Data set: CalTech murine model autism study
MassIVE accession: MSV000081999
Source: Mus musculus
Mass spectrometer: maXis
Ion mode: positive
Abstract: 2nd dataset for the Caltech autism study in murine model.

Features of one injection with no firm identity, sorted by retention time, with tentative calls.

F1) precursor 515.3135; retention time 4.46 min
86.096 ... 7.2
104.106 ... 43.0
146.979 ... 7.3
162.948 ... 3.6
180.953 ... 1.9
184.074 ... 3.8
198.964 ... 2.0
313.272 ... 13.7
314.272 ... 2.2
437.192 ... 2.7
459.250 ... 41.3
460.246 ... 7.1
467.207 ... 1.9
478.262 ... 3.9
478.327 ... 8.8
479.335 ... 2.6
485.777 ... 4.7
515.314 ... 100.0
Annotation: Ion formula probably C26H47N2O6S+. Another ion of the same compound would help confirm this. Confidence 0.78.
Peak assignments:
- 86.096 C5H12N+
- 104.106 C5H14NO+
- 180.953 C2HN2O6S+
- 184.074 C12H10NO+
- 313.272 C19H37O3+
- 459.250 C22H39N2O6S+ (C4H8 lost)
- 515.314 C26H47N2O6S+ precursor

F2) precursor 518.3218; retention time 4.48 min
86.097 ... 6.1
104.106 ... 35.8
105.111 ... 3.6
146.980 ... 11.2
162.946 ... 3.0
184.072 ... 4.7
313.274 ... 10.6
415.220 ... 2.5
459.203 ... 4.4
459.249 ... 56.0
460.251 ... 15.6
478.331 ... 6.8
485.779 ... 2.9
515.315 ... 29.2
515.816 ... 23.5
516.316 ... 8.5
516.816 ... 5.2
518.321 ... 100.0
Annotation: Probably LPC 16:0, C24H50NO7P, as [M+Na]+. Confidence 0.89.
Peak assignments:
- 86.097 C5H12N+
- 104.106 C5H14NO+
- 313.274 C19H37O3+
- 415.220 C19H37NaO6P+
- 459.249 C21H41NaO7P+ (C3H9N lost)
- 478.331 C24H49NO6P+ (HNaO lost)

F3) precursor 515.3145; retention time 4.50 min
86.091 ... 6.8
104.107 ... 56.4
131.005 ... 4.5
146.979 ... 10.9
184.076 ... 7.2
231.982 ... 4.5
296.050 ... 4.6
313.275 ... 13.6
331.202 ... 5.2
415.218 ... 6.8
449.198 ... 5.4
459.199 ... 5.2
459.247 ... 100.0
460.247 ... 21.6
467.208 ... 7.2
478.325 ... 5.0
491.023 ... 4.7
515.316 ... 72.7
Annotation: Ion formula probably C26H47N2O6S+. Another ion of the same compound would help confirm this.

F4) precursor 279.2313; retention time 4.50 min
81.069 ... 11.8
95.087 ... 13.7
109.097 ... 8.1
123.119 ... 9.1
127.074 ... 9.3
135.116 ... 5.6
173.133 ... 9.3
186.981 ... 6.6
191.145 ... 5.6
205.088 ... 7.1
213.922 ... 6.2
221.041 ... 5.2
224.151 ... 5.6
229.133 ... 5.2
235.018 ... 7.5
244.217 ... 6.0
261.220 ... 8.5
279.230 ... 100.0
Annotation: Ion formula C18H31O2+; adduct and structure open.

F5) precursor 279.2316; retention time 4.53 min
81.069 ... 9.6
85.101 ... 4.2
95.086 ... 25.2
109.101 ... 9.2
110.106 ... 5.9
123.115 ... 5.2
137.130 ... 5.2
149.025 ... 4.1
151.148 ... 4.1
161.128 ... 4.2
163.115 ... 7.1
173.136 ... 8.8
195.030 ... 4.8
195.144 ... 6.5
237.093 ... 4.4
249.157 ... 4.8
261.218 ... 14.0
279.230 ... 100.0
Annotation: Ion formula C18H31O2+; adduct and structure open.

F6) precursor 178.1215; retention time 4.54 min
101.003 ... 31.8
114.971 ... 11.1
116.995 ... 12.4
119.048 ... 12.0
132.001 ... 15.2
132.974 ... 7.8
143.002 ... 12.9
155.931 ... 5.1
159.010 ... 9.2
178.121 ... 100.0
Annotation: Ion formula C11H16NO+; adduct and structure open. A better scan would help confirm this.

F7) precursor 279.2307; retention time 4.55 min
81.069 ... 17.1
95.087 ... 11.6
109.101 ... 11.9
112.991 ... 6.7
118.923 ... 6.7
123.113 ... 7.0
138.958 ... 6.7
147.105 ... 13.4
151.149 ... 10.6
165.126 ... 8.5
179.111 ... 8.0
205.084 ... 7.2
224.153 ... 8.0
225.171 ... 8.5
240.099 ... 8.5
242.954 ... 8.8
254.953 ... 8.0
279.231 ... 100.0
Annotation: Ion formula probably C18H31O2+.

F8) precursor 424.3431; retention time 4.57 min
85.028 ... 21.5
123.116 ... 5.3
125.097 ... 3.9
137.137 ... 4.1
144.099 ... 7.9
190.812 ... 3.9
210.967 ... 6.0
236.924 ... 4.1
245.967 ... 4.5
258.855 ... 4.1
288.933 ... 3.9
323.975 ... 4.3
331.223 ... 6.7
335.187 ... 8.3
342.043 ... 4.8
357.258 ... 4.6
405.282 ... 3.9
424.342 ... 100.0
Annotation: Ion formula C25H46NO4+; adduct and structure open. A better scan would help confirm this.

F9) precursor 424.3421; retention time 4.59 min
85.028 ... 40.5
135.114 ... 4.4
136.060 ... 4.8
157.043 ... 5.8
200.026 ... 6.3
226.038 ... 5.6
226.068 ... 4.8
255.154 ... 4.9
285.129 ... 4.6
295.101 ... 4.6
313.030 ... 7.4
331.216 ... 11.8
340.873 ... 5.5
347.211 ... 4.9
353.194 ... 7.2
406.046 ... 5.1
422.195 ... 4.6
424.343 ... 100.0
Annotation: Ion formula probably C25H46NO4+.

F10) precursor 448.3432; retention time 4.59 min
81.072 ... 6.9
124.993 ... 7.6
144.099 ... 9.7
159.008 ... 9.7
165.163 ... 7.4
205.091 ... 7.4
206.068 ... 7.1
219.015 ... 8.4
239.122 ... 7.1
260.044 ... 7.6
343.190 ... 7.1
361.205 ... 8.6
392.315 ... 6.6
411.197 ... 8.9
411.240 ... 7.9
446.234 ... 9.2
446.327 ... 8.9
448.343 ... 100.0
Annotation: Ion formula probably C27H46NO4+. A better scan would help confirm this.

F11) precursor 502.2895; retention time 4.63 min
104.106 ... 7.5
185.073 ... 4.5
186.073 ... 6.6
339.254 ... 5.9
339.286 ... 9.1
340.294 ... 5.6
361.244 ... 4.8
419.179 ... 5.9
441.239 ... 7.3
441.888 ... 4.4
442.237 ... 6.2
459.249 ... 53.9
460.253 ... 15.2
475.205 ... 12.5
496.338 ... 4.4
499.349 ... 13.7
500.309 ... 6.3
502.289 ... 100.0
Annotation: Probably LPE 18:1, C23H46NO7P, as [M+Na]+. Confidence 0.75.
Peak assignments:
- 104.106 C5H14NO+
- 186.073 C6H13NNaO4+
- 339.254 C20H35O4+
- 339.286 C19H40NaO3+
- 441.239 C21H39NaO6P+ (C2H7NO lost)
- 459.249 C21H41NaO7P+ (C2H5N lost)
- 502.289 C23H46NNaO7P+ precursor

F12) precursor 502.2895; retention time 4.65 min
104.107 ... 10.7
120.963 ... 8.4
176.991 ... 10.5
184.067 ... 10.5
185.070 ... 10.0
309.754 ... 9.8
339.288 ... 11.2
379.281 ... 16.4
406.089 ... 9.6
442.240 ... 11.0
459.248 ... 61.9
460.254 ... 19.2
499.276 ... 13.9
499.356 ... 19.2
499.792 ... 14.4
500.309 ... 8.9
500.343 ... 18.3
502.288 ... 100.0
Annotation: Tentatively the lipid LPE 18:1 (C23H46NO7P, [M+Na]+).

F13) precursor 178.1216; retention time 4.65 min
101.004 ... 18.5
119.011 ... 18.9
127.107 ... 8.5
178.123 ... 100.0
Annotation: Ion formula probably C11H16NO+. A better scan would help confirm this.

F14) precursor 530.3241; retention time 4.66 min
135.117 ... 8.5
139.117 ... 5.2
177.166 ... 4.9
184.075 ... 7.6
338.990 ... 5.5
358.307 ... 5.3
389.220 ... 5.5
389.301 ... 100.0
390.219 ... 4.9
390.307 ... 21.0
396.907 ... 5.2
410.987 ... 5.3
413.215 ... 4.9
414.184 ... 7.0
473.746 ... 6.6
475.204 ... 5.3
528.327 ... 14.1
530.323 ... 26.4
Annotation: Ion formula C27H49NO7P+; adduct and structure open.

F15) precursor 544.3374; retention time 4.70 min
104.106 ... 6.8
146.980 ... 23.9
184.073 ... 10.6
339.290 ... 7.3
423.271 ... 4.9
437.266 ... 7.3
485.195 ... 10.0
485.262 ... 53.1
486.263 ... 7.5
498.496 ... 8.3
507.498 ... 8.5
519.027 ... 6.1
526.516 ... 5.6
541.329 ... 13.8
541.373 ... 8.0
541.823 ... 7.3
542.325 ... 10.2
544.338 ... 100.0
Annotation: Ion formula C26H52NNaO7P+; adduct and structure open. Another ion of the same compound would help confirm this.
